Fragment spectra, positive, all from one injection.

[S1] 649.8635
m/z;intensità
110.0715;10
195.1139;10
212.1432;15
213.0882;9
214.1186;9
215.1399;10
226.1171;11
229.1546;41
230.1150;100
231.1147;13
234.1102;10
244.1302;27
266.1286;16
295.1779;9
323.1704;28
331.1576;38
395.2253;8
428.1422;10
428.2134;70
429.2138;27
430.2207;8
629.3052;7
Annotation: Not annotated. tR 213 s.

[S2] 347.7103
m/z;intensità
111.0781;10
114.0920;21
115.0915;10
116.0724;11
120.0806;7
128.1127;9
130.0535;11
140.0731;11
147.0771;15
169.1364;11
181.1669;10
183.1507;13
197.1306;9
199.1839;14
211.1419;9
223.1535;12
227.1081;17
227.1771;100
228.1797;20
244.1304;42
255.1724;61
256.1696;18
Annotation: Low-mass fragments fit 116.0724 C5H10NO2+. tR 213 s.

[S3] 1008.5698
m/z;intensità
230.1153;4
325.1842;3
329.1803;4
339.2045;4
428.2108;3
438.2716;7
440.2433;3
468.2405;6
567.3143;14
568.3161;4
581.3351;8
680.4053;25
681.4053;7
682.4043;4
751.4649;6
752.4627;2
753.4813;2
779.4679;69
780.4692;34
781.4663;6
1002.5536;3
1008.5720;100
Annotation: [M+H]+ of C46H77N11O14; a weak lead is CCC(C)C(NC(=O)C(CCC(=O)O)NC(=O)C(CC(C)C)NC(=O)C(CCC(N)=O)NC(=O)C1CCCN1C(=O)C(N)C(C)C)C(=O)NC(C(=O)N1CCCC1C(=O)NC(CC(N)=O)C(=O)O)C(C)C or something close to it. tR 213 s.
Possible structures for C46H77N11O14 [M+H]+ (probability): CCC(C)C(NC(=O)C(CCC(=O)O)NC(=O)C(CC(C)C)NC(=O)C(CCC(N)=O)NC(=O)C1CCCN1C(=O)C(N)C(C)C)C(=O)NC(C(=O)N1CCCC1C(=O)NC(CC(N)=O)C(=O)O)C(C)C (60%); none of these (40%)

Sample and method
Instrument: maXis
Treatment: Leucochoic acid
Setting: bioreactor
Time: 0 h
Project: Bile Acid Bioreactor Samples
Repository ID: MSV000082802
